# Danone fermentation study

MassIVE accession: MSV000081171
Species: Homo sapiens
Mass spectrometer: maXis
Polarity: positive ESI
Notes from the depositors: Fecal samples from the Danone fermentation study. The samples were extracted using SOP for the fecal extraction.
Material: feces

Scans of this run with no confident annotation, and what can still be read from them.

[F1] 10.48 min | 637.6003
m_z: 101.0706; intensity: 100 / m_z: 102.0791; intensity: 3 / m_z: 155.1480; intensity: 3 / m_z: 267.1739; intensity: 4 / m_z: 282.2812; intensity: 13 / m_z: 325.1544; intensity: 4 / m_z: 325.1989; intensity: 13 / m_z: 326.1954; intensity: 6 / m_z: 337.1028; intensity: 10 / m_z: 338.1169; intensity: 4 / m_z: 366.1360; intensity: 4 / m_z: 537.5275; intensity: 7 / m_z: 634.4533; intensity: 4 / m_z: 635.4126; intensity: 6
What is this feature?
Reads as inorganic or metal-containing ion. A better scan would help confirm this.

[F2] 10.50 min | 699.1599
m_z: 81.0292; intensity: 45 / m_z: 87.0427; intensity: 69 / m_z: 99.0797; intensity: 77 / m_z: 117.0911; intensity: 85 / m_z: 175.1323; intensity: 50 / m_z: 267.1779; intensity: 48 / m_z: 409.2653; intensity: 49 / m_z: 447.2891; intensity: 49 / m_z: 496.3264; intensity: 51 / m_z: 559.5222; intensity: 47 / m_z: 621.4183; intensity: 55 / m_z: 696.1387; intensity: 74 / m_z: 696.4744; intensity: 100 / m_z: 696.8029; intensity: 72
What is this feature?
Small ions: 117.0911 C6H13O2+. No confident formula. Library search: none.

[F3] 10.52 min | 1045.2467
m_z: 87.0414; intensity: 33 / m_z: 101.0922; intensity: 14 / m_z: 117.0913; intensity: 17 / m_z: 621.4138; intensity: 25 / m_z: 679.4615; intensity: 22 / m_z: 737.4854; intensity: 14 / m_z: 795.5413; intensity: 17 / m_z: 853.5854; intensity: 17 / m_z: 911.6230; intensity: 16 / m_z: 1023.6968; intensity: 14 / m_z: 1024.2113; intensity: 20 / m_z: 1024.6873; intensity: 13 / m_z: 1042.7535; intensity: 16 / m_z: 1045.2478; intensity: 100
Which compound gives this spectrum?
Small ions: 117.0913 C6H13O2+. No confident formula. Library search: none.

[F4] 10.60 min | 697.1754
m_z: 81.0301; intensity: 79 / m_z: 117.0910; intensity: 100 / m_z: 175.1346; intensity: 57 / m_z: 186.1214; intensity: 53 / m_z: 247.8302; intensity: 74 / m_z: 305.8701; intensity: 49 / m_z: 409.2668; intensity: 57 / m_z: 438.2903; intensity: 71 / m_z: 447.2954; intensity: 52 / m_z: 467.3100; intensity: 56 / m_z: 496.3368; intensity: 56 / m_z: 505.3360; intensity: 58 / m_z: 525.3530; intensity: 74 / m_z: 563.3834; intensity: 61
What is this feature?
Small ions: 117.0910 C6H13O2+. No confident formula. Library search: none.

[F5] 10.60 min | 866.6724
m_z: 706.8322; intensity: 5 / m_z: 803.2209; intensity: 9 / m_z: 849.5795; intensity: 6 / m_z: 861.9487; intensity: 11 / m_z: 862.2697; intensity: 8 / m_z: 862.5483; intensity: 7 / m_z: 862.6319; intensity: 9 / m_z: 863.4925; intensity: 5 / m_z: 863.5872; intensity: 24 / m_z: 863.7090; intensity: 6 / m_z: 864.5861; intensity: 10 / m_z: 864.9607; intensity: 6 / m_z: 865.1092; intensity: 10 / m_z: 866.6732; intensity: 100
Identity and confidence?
Best ion formula, uncertain: C48H93NNaO10+. Another ion of the same compound would help confirm this.

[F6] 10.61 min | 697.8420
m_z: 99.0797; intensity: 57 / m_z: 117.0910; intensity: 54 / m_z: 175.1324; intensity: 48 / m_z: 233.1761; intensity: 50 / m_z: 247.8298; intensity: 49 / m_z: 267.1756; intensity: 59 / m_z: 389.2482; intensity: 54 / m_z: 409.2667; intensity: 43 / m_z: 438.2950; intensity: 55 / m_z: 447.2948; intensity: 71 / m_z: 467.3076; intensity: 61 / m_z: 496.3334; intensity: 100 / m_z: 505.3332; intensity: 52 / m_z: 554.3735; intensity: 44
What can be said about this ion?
Small ions: 117.0910 C6H13O2+. No confident formula. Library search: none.

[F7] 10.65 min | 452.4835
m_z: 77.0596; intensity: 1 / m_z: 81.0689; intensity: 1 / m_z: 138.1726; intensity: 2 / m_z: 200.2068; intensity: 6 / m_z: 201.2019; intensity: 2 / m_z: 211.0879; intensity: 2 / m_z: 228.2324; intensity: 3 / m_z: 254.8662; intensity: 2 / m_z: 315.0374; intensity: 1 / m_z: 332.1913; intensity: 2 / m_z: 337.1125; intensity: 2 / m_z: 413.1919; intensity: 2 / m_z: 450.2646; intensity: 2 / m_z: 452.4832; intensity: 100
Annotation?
Best ion formula, uncertain: C30H62NO+. A better scan would help confirm this.

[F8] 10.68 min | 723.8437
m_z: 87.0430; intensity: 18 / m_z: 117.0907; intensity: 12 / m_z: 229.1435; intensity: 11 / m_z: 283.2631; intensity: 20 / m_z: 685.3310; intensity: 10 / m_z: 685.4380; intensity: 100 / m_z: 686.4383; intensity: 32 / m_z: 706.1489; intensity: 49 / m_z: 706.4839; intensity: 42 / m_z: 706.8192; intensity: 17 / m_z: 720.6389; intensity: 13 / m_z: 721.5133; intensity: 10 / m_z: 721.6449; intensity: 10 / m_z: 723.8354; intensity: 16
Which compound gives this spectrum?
Mass differences fit NH3 to 706.8192. Small ions: 87.0430 C4H7O2+. No confident formula. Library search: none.
